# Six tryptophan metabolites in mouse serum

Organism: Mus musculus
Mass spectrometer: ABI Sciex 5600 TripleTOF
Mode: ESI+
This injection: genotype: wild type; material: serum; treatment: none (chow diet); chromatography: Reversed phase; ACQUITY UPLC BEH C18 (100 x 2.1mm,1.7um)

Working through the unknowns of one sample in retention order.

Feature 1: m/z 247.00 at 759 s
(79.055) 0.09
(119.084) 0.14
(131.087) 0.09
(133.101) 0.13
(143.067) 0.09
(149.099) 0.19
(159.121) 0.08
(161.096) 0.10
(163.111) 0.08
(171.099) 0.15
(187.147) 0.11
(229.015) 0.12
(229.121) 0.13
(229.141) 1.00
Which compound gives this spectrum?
No formula scored well. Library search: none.

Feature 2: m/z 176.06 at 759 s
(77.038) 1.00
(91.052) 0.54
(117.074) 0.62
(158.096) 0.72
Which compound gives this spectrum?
Reads as inorganic or metal-containing ion. A better scan would help confirm this. Confidence 0.78.

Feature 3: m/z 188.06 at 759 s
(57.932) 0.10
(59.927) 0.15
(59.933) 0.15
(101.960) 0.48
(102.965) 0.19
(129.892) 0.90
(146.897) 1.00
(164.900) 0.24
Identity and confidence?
Reads as inorganic or metal-containing ion. Confidence 0.80.

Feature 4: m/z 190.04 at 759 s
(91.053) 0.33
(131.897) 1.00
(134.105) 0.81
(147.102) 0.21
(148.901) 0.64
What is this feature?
Reads as inorganic or metal-containing ion. A better scan would help confirm this. Confidence 0.78.

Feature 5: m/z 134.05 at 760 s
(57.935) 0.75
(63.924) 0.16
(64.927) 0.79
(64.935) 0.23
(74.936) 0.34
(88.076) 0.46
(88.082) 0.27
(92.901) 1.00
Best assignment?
Reads as inorganic or metal-containing ion. A better scan would help confirm this. Confidence 0.78.

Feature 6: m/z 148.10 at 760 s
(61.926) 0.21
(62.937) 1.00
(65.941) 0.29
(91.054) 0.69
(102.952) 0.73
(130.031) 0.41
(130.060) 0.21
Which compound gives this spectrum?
Reads as inorganic or metal-containing ion. Confidence 0.80.

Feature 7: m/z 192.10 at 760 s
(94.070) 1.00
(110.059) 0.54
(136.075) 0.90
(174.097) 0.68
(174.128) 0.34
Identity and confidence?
Reads as inorganic or metal-containing ion. A better scan would help confirm this. Confidence 0.78.

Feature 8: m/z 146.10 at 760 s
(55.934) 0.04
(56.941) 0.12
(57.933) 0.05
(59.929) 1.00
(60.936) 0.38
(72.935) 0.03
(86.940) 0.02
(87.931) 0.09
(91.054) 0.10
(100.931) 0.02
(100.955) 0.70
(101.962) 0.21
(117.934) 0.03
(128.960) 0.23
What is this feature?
Reads as inorganic or metal-containing ion. Confidence 0.80.

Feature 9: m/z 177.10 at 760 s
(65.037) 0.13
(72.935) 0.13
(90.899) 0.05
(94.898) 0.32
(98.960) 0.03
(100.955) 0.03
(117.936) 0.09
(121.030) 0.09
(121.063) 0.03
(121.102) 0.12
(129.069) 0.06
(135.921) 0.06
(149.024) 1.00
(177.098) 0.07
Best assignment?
Reads as inorganic or metal-containing ion. A better scan would help confirm this. Confidence 0.78. The spectrum may be mixed.

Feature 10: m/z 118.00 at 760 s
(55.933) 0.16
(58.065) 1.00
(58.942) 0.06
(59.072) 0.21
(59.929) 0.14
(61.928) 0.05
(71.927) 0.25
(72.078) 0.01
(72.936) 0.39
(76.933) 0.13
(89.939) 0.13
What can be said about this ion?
Reads as inorganic or metal-containing ion. Confidence 0.80.

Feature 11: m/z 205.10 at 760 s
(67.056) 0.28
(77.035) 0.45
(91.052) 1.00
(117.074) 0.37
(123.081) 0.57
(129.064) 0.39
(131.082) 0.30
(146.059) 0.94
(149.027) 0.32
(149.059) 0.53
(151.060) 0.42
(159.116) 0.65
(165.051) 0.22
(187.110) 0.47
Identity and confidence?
No formula scored well. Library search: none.

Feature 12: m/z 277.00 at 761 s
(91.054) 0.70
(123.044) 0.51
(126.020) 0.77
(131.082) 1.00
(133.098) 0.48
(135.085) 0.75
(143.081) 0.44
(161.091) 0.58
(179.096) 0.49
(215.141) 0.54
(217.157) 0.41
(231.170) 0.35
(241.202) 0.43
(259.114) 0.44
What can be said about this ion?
Small ions: 123.044 C7H7O2+, 91.054 C7H7+. Commonly read as 91.054 (benzyl or tropylium), though other structures fit. No formula scored well. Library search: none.

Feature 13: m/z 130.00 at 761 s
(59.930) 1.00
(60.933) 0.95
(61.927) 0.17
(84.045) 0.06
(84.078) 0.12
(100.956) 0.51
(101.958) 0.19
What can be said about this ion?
Reads as inorganic or metal-containing ion. Confidence 0.80.

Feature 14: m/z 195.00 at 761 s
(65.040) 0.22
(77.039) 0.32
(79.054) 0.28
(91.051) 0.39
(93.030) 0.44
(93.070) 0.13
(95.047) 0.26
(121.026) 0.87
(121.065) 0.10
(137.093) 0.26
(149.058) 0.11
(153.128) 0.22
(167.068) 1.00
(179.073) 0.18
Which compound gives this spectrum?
No formula scored well. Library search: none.

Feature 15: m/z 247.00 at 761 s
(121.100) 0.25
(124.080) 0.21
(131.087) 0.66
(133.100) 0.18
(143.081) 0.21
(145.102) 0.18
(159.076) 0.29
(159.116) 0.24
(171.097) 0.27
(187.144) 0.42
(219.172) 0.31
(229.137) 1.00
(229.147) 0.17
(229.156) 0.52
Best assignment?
No formula scored well. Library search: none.

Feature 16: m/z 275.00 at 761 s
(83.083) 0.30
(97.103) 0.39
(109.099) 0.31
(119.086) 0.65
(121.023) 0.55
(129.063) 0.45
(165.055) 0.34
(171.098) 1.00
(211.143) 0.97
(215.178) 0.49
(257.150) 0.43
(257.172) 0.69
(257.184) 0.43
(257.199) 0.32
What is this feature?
No formula scored well. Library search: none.

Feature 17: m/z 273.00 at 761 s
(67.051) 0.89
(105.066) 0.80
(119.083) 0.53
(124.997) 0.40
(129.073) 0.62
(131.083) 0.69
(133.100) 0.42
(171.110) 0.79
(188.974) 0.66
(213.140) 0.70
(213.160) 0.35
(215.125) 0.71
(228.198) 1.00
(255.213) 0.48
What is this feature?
No formula scored well. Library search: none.

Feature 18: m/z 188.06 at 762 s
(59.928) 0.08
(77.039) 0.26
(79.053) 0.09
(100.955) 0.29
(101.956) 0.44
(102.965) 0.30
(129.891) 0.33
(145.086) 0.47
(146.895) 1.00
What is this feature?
Reads as inorganic or metal-containing ion. A better scan would help confirm this. Confidence 0.78.

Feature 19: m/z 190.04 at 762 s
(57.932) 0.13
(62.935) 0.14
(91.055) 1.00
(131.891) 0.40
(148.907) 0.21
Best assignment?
Reads as inorganic or metal-containing ion. A better scan would help confirm this. Confidence 0.78.

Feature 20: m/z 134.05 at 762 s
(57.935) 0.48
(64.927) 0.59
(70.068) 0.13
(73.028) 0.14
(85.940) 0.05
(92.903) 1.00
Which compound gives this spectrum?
Reads as inorganic or metal-containing ion. Confidence 0.80.

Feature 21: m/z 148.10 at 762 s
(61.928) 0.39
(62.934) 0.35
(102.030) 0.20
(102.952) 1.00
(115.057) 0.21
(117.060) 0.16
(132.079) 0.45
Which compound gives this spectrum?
Reads as inorganic or metal-containing ion. A better scan would help confirm this. Confidence 0.78.

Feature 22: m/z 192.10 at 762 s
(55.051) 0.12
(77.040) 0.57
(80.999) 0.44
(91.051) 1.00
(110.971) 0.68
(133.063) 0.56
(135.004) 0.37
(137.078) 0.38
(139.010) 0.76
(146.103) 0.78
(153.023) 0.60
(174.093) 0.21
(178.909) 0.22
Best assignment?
Reads as inorganic or metal-containing ion. A better scan would help confirm this. Confidence 0.78.

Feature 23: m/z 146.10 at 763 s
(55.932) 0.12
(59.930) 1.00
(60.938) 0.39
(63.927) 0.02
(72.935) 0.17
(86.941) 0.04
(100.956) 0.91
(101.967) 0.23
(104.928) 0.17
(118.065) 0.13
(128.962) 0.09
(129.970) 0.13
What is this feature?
Reads as inorganic or metal-containing ion. Confidence 0.80.

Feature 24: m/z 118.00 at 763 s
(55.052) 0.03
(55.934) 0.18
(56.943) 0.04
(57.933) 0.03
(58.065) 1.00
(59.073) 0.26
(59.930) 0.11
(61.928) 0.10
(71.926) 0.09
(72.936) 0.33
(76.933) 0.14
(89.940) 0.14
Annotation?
Reads as inorganic or metal-containing ion. Confidence 0.80.

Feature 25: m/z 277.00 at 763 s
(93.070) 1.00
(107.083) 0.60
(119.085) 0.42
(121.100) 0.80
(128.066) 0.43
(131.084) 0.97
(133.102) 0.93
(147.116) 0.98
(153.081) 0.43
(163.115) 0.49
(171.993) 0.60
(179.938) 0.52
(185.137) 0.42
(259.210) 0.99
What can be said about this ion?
Small ions: 93.070 C7H9+. No formula scored well. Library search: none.

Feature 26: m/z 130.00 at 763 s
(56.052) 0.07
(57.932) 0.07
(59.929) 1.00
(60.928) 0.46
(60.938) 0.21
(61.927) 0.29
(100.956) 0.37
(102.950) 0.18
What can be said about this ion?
Reads as inorganic or metal-containing ion. Confidence 0.80.

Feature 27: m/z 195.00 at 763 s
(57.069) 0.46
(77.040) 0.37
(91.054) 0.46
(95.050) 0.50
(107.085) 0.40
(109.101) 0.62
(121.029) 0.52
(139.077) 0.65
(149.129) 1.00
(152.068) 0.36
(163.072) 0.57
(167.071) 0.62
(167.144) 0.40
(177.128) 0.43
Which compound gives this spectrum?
No formula scored well. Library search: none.

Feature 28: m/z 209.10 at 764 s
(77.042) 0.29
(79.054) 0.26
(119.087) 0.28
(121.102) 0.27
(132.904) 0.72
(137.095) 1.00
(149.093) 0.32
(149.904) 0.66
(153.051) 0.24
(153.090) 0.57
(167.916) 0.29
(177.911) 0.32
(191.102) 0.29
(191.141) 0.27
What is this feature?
Reads as inorganic or metal-containing ion. A better scan would help confirm this. Confidence 0.78.

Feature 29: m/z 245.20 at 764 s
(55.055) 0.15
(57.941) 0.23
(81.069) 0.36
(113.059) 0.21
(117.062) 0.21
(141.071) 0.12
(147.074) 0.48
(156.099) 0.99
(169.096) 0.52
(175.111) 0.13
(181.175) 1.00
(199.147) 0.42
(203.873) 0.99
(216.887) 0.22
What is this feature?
Reads as inorganic or metal-containing ion. A better scan would help confirm this. Confidence 0.78.
